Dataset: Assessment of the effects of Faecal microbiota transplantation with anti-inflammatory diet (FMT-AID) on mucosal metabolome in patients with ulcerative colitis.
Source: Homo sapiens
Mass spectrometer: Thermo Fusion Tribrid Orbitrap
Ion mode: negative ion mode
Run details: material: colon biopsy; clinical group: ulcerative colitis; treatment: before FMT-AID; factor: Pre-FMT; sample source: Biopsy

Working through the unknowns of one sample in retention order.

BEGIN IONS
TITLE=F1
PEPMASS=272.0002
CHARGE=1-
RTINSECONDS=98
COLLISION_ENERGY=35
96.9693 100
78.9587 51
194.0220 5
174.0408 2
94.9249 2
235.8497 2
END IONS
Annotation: C6H11NO7PS-; most likely C6H12NO7PS as [M-H]-. No structure assigned. Class: Carboxylic acids and derivatives. (p = 0.85).
Peaks: 78.9587 = O3P-; 96.9693 = H2O4P-; 194.0220 = C5H9NO5P- (loss of CH2O2S)

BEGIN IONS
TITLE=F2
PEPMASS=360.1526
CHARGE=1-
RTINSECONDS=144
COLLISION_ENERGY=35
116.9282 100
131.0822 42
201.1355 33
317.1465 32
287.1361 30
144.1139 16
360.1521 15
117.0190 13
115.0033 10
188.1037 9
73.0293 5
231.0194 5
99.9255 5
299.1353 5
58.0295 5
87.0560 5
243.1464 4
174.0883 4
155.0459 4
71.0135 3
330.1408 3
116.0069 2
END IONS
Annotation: Precursor loses HNCO to 317.1465.

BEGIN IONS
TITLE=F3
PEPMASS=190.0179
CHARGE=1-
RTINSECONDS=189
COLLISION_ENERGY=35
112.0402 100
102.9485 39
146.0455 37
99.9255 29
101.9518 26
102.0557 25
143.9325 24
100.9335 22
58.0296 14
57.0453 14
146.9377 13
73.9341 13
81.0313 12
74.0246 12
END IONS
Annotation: No annotation.

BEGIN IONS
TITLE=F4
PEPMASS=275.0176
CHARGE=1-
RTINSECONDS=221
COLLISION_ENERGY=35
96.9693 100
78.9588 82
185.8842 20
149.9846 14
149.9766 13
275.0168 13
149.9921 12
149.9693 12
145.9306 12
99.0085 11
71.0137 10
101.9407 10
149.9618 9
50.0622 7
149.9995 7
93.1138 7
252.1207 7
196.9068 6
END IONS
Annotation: Composition C6H12O10P-; not identified further. Class: Organooxygen compounds. A better scan would help confirm this. (p = 0.98).
Peaks: 71.0137 = C3H3O2-; 78.9588 = O3P-; 96.9693 = H2O4P-; 99.0085 = C4H3O3-; 275.0168 = precursor

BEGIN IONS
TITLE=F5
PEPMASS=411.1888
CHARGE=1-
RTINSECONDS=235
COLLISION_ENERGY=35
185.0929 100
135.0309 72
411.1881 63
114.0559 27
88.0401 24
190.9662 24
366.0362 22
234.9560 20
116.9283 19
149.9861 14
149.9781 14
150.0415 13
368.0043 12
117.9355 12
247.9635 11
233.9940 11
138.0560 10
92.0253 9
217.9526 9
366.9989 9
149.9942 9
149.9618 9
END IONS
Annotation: C18H27N4O7-; most likely C18H28N4O7 as [M-H]-. No structure assigned. Class: Polypeptides. A better scan would help confirm this. (p = 0.93).
Peaks: 88.0401 = C3H6NO2-; 92.0253 = C4H2N3-; 114.0559 = C5H8NO2-; 135.0309 = C5H3N4O-; 138.0560 = C7H8NO2-; 185.0929 = C8H13N2O3-; 411.1881 = precursor
Ranked candidates for C18H28N4O7 [M-H]-: CC(NC(=O)C1CCCN1C(=O)C1CCCN1C(=O)C(N)CCC(=O)O)C(=O)O (in silico), p=0.09; CC(NC(=O)C1CCCN1C(=O)C(CCC(=O)O)NC(=O)C1CCCN1)C(=O)O (in silico), p=0.08; something else, p=0.83

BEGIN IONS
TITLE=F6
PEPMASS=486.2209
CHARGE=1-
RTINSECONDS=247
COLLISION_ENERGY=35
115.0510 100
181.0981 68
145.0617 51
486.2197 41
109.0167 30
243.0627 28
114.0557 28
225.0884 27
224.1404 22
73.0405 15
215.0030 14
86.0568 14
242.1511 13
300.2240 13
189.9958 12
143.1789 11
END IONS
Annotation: [M-H]- of C20H33N5O9; a weak lead is Ac-SDKP, CC(=O)NC(CO)C(=O)NC(CC(=O)O)C(=O)NC(CCCCN)C(=O)N1CCCC1C(=O)O or something close to it. (p = 0.51).
Peaks: 73.0405 = C2H5N2O-; 109.0167 = C5H3NO2-•; 114.0557 = C5H8NO2-; 115.0510 = C4H7N2O2-; 145.0617 = C5H9N2O3-; 181.0981 = C9H13N2O2-; 224.1404 = C11H18N3O2-; 225.0884 = C10H13N2O4-; 242.1511 = C11H20N3O3-; 243.0627 = C9H11N2O6-; 486.2197 = precursor
Ranked candidates for C20H33N5O9 [M-H]-: Ac-SDKP, CC(=O)NC(CO)C(=O)NC(CC(=O)O)C(=O)NC(CCCCN)C(=O)N1CCCC1C(=O)O, p=0.51; something else, p=0.49

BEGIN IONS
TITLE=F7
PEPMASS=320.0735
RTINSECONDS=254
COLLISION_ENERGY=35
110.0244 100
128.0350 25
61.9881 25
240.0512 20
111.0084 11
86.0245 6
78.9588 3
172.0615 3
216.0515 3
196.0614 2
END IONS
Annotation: Formula candidates: C10H14N3O9- (89% of fragment height). If C10H14N3O9-: assigned ions: 128.0350 C5H6NO3-, 111.0084 C5H3O3-, 110.0244 C5H4NO2-, 86.0245 C3H4NO2-. The spectrum may be mixed.

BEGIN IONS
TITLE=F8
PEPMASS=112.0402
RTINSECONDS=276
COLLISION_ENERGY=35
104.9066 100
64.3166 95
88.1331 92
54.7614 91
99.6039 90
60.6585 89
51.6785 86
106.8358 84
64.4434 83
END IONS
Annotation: Composition C5H6NO2-; not identified further. Possibly formed in the source. Some main peaks are unassigned, so the spectrum may be mixed.

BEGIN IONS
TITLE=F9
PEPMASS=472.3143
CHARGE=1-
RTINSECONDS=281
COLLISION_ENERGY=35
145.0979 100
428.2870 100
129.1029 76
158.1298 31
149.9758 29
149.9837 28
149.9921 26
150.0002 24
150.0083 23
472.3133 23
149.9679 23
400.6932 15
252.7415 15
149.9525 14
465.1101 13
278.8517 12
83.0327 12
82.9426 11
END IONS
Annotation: No annotation.

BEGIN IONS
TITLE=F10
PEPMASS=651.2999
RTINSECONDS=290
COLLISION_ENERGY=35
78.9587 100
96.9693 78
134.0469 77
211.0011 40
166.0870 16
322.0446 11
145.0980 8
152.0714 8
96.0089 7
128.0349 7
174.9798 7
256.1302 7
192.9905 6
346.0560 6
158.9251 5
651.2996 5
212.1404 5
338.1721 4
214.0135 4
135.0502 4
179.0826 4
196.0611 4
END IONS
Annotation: Unknown. The spectrum may be mixed.

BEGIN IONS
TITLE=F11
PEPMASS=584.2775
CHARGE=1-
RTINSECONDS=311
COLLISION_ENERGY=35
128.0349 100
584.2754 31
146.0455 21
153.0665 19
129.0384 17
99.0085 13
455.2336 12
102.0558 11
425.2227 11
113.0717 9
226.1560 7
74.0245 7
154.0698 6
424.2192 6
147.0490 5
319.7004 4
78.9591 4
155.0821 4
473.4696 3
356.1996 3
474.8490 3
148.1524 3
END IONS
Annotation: C25H39N6O10-; most likely C25H40N6O10 as [M-H]-. No structure assigned. The selected precursor is its M+1 isotope peak. (p = 0.92)

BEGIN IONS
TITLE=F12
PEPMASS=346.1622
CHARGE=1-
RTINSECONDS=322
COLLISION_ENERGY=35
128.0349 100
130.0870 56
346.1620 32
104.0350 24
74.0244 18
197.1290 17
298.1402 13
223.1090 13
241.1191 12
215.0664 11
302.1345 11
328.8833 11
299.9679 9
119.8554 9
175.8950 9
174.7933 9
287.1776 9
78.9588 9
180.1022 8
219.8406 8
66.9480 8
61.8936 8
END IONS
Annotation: C14H24N3O7-; most likely C14H25N3O7 as [M-H]-. No structure assigned. (p = 0.79).
Peaks: 74.0244 = C2H4NO2-; 104.0350 = C3H6NO3-; 128.0349 = C5H6NO3-; 130.0870 = C6H12NO2-; 180.1022 = C10H14NO2-; 197.1290 = C10H17N2O2-; 215.0664 = C8H11N2O5-; 223.1090 = C11H15N2O3-; 241.1191 = C11H17N2O4-; 298.1402 = C13H20N3O5- (loss of CH4O2); 302.1345 = C12H20N3O6- (loss of C2H4O); 346.1620 = precursor
Ranked candidates for C14H25N3O7 [M-H]-: CC(C)CC(NC(=O)CCC(N)C(=O)O)C(=O)NC(CO)C(=O)O, p=0.19; Ile-Glu-Ser, CCC(C)C(N)C(=O)NC(CCC(=O)O)C(=O)NC(CO)C(=O)O, p=0.07; Ser-Glu-Leu, CC(C)CC(NC(=O)C(CCC(=O)O)NC(=O)C(N)CO)C(=O)O, p=0.04; CC(C)CC(NC(=O)C(CO)NC(=O)CCC(N)C(=O)O)C(=O)O (in silico), p=0.04; Ser-Leu-Glu, CC(C)CC(NC(=O)C(N)CO)C(=O)NC(CCC(=O)O)C(=O)O, p=0.04; something else, p=0.62

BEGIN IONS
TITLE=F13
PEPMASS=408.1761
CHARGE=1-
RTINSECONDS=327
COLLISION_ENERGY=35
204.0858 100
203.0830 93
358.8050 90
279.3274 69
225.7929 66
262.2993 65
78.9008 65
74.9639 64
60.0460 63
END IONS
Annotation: Composition C22H23N4O4-; not identified further. The selected precursor is its M+1 isotope peak.

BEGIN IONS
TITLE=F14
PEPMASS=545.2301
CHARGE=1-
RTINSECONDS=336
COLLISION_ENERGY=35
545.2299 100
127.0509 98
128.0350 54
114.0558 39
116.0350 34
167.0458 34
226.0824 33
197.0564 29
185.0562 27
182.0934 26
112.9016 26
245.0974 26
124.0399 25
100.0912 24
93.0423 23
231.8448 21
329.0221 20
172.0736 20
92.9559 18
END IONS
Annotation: C22H34N5O11-; most likely C22H35N5O11 as [M-H]-. No structure assigned. Class: Polypeptides. The selected precursor is its M+1 isotope peak. (p = 0.92)

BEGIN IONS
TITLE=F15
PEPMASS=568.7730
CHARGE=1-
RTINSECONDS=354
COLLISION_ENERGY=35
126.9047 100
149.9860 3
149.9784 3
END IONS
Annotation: Reads as inorganic or metal-containing ion. (p = 0.80)

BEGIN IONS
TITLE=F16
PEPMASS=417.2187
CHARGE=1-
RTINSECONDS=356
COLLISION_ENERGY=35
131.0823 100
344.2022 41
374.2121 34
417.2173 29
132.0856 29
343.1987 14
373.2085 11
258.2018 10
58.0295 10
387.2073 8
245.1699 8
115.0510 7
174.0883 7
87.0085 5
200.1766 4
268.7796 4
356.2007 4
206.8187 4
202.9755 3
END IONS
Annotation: C17H30N5O7-; most likely C17H31N5O7 as [M-H]-. No structure assigned. The selected precursor is its M+1 isotope peak. (p = 0.93)

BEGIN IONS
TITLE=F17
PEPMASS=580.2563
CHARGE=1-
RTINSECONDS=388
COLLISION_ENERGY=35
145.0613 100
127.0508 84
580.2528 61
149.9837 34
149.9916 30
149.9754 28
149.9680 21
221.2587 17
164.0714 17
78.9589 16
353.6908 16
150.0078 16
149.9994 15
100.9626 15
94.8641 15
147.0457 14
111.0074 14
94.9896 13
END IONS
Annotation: No confident match or formula.

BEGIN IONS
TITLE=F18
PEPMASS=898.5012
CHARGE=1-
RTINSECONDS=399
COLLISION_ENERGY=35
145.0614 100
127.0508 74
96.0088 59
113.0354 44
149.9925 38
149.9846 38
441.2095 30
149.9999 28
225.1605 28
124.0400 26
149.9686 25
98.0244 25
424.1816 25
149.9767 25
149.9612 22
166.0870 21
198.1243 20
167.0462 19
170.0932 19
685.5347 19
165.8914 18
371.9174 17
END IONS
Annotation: No annotation.

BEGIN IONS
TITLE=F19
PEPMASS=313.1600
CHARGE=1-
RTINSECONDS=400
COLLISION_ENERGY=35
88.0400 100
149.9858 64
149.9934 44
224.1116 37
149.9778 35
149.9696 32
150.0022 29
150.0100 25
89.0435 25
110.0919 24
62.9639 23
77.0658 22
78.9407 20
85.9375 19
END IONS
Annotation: Composition C14H22N3O5-; not identified further. The selected precursor is its M+1 isotope peak.

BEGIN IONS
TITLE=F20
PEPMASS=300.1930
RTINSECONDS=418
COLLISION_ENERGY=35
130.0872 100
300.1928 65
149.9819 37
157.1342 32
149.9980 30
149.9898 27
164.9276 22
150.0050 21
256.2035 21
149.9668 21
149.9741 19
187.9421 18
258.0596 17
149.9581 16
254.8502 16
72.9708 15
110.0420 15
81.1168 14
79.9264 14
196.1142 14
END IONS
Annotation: Tentative composition C14H26N3O4-. Some main peaks are unassigned, so the spectrum may be mixed.

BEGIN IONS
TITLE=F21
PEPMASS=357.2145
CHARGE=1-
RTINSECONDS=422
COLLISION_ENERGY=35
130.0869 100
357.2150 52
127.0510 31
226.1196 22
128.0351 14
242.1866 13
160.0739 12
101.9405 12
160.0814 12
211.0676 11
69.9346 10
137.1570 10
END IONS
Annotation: Formula candidates: C16H29N4O5- (65% of fragment height). Top candidate: [M-H]- of C16H30N4O5. If C16H29N4O5-: peaks explained: 242.1866 C12H24N3O2-, 226.1196 C10H16N3O3-, 130.0869 C6H12NO2-, 128.0351 C5H6NO3-, 127.0510 C5H7N2O2-.

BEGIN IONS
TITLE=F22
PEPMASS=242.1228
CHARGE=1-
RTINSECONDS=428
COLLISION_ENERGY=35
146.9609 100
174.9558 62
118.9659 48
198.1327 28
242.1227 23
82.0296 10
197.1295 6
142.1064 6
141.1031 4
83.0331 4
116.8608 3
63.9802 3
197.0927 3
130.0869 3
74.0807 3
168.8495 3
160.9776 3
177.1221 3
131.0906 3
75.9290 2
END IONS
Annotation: Composition C11H17N2O4-; not identified further. The selected precursor is its M+1 isotope peak.
